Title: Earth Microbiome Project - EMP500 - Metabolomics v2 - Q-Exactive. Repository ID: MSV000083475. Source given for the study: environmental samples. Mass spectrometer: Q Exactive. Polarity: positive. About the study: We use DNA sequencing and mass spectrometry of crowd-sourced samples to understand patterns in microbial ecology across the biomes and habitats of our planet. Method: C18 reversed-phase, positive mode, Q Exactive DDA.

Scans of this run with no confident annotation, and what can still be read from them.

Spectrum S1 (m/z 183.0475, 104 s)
[183.0476,100] precursor; [166.0449,20] C9H10OS+•; [155.0164,13] C7H7O2S+ (C2H4 lost); [113.9641,4]; [99.0442,4] C5H7O2+ (C4H4S lost); [121.0647,4] C8H9O+ (CH2OS lost); [165.0376,4] C9H9OS+ (H2O lost); [137.0421,3] C8H9S+ (CH2O2 lost); [153.0008,2] C7H5O2S+ (C2H6 lost); [151.0391,2]; [132.0578,2]; [131.9742,2]; [166.8210,2]; [133.0648,2] C9H9O+ (H2OS lost)
Annotation?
Likely formula C9H10O2S ([M+H]+, ion C9H11O2S+). (p = 0.83)

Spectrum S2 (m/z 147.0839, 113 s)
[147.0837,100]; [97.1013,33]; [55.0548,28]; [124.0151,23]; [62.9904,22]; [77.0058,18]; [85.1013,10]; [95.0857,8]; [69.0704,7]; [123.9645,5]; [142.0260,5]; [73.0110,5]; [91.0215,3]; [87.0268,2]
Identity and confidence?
By mass alone: 97.1013 C7H13+, 85.1013 C6H13+, 69.0704 C5H9+.

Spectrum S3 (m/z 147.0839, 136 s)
[147.0838,100] precursor; [97.1013,46] C7H13+ (H2OS lost); [62.9904,34] CH3OS+ (C6H12 lost); [55.0548,28] C4H7+ (C3H8OS lost); [85.1013,22] C6H13+ (CH2OS lost); [77.0058,22] C2H5OS+ (C5H10 lost); [69.0703,8] C5H9+ (C2H6OS lost); [91.0213,7] C3H7OS+ (C4H8 lost); [95.0856,5] C7H11+ (H4OS lost); [73.0109,3] C3H5S+ (C4H10O lost); [87.0264,3] C4H7S+ (C3H8O lost); [124.0151,2]; [57.0704,2]; [67.0546,1]
What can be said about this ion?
Likely formula C7H14OS ([M+H]+, ion C7H15OS+). (p = 0.85)

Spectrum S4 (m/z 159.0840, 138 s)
[159.0840,100] precursor; [109.1013,40] C8H13+ (H2OS lost); [67.0546,11] C5H7+ (C3H8OS lost); [77.0058,2] C2H5OS+ (C6H10 lost); [128.9507,2]; [55.9350,2]; [146.9610,2]; [135.9453,1]
Best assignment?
Likely formula C8H14OS ([M+H]+, ion C8H15OS+). (p = 0.74).
Candidates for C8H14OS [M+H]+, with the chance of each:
1-oxido-4-propan-2-ylidenethian-1-ium, CC(C)=C1CC[S+]([O-])CC1 0.05
O=S=CCC1CCCCC1 (in silico) 0.05
other 0.90

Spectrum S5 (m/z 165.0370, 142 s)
[165.0370,100] precursor; [150.0136,10] C8H6OS+•; [148.0870,5]; [132.0565,5] C9H8O+•; [147.0439,5]; [141.9779,5]; [137.0417,4] C8H9S+ (CO lost); [83.0613,4]
Best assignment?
Tentative composition C9H9OS+. Another ion of the same compound would help confirm this. (p = 0.77)

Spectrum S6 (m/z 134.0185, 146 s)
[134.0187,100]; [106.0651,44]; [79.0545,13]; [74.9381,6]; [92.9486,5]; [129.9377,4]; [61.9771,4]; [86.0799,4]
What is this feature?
No annotation.

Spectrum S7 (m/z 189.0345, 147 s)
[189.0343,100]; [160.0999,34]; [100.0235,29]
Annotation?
Composition C9H10NaOS+; not identified further. Another ion of the same compound would help confirm this.

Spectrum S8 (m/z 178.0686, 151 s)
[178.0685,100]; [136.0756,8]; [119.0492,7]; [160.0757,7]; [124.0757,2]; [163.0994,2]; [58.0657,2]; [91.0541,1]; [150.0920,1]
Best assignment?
By mass alone: 91.0541 C7H7+. Commonly read as 91.0541 (benzyl or tropylium), though other structures fit.

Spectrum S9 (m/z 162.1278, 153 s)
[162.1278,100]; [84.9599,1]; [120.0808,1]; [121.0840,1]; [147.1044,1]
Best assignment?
Likely formula C11H15N ([M+H]+, ion C11H16N+).

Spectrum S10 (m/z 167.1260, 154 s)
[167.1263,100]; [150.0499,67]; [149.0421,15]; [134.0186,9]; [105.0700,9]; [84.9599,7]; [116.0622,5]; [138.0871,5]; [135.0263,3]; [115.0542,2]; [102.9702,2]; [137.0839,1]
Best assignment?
Tentative composition C10H16NO+. The selected precursor is its M+1 isotope peak.

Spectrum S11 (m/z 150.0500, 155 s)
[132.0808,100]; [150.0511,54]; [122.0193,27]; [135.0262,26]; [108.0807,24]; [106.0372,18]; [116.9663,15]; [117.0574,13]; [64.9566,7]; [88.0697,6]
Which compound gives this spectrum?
Precursor loses C2H4 to 122.0193.

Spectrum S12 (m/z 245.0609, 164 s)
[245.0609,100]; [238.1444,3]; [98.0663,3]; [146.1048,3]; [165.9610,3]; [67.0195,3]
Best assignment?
Tentative composition C12H14NaO2S+. Another ion of the same compound would help confirm this.

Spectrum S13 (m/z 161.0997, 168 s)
[161.0993,100] precursor; [69.0702,71] C5H9+ (C3H8OS lost); [111.1169,21] C8H15+ (H2OS lost); [77.0058,13] C2H5OS+ (C6H12 lost); [62.9904,10] CH3OS+ (C7H14 lost); [91.0213,7] C3H7OS+ (C5H10 lost); [57.0704,7] C4H9+; [109.1013,6] C8H13+ (H4OS lost); [105.0370,4] C4H9OS+ (C4H8 lost); [55.0548,3] C4H7+; [67.0546,3]; [83.0857,2]; [87.0265,2]; [61.0111,2]
Best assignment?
Likely formula C8H16OS ([M+H]+, ion C8H17OS+). (p = 0.85).
Candidates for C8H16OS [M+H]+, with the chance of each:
1-sulfinyloctane, CCCCCCCC=S=O 0.11
3-butyl-1-oxido-2,3,4,5-tetrahydrothiophen-1-ium, CCCCC1CC[S+]([O-])C1 0.04
2,4,6-trimethylthiane 1-oxide, CC1CC(C)S(=O)C(C)C1 0.04
other 0.81

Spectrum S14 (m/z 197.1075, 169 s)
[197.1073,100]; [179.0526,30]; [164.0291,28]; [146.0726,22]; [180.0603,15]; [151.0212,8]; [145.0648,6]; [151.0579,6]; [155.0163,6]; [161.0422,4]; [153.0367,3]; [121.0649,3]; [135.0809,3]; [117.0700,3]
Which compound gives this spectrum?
Tentative composition C13H13N2+. Another ion of the same compound would help confirm this.

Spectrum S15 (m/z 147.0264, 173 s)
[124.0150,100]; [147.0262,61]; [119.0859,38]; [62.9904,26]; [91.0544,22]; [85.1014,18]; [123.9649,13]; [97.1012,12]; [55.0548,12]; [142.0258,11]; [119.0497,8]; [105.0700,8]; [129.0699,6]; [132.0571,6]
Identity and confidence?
No annotation.

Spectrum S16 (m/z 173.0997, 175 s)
[173.0995,100] precursor; [123.1169,48] C9H15+ (H2OS lost); [81.0701,14] C6H9+ (C3H8OS lost); [67.0546,3] C5H7+
What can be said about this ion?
Likely formula C9H16OS ([M+H]+, ion C9H17OS+). (p = 0.90).
Candidates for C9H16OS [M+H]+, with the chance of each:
CC(C)C1CC2(C1)CS(=O)C2 0.13
5,5-dimethyl-4-propyl-2H-thiophene 1-oxide, CCCC1=CCS(=O)C1(C)C 0.05
3-sulfinylpropylcyclohexane, O=S=CCCC1CCCCC1 0.05
4-tert-butyl-3,6-dihydro-2H-thiopyran 1-oxide, CC(C)(C)C1=CCS(=O)CC1 0.03
other 0.74

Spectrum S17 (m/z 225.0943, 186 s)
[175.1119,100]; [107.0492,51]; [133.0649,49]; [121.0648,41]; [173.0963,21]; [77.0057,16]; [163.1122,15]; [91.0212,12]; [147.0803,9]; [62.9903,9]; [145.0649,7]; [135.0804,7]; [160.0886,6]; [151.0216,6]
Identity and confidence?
Candidate ion formulas, none certain: C12H17O2S+ 0.81. If C12H17O2S+: peaks explained: 175.1119 C12H15O+, 173.0963 C12H13O+, 163.1122 C11H15O+, 151.0216 C8H7OS+, 147.0803 C10H11O+, 145.0649 C10H9O+, 135.0804 C9H11O+, 133.0649 C9H9O+, 121.0648 C8H9O+, 107.0492 C7H7O+, 91.0212 C3H7OS+, 77.0057 C2H5OS+, 62.9903 CH3OS+.

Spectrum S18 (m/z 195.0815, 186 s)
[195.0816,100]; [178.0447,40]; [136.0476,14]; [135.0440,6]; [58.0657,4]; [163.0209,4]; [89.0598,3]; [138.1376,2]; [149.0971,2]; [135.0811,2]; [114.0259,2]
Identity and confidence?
Composition C9H16NaOS+; not identified further. Another ion of the same compound would help confirm this.

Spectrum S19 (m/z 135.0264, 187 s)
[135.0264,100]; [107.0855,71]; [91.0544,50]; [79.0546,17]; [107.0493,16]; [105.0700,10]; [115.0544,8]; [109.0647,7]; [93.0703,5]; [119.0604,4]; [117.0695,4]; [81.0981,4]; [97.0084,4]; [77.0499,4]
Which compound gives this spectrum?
Tentative composition C8H7S+. May be an in-source fragment.

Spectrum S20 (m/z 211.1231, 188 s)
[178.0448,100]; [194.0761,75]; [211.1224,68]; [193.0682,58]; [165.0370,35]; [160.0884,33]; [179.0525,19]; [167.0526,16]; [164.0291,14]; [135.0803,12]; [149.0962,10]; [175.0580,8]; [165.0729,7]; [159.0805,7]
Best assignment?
Unassigned.

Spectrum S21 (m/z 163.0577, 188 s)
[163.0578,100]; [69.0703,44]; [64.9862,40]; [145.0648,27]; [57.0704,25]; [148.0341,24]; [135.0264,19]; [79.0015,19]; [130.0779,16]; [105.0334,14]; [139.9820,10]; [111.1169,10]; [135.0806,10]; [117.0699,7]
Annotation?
Composition C10H11S+; not identified further. Another ion of the same compound would help confirm this.

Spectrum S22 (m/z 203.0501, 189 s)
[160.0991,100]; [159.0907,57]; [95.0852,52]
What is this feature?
Composition C10H12NaOS+; not identified further. Another ion of the same compound would help confirm this.

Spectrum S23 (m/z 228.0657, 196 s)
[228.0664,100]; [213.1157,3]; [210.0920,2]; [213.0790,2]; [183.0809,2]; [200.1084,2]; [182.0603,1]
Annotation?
Tentative composition C13H10NO3+. May be an in-source fragment.

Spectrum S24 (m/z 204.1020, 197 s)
[204.1019,100] precursor; [186.0914,11] C12H12NO+ (H2O lost); [158.0599,1] C10H8NO+ (C2H6O lost); [175.1189,1]; [159.0804,1] C11H11O+ (CH3NO lost)
Identity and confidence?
Likely formula C12H13NO2 ([M+H]+, ion C12H14NO2+). (p = 0.86).
Candidates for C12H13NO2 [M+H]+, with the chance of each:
Indole-3-butyric acid, O=C(O)CCCc1c[nH]c2ccccc12 0.34
other 0.66

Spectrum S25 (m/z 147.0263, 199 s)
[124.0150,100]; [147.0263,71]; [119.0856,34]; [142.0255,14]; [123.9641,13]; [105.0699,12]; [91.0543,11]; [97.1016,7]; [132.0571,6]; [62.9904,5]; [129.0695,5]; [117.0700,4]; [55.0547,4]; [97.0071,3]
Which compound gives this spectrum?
Composition C9H7S+; not identified further. May be an in-source fragment.

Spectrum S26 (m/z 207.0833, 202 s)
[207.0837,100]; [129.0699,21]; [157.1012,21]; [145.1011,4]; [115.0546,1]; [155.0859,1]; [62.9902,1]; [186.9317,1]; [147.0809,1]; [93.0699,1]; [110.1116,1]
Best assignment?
By mass alone: 157.1012 C12H13+, 145.1011 C11H13+, 129.0699 C10H9+, 115.0546 C9H7+.

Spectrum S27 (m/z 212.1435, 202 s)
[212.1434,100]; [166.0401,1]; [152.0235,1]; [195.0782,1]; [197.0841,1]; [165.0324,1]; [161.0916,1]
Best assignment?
Composition C15H18N+; not identified further. This scan alone may not settle the call.

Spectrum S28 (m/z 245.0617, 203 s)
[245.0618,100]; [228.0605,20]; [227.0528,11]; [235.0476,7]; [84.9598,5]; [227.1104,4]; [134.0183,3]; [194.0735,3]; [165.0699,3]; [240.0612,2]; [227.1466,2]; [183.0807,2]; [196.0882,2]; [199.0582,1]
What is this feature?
Tentative composition C12H14NaO2S+. Another ion of the same compound would help confirm this.

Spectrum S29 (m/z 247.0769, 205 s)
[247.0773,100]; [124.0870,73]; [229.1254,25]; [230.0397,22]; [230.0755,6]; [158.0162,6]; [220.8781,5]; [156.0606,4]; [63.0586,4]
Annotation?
Tentative composition C12H16NaO2S+. Another ion of the same compound would help confirm this.
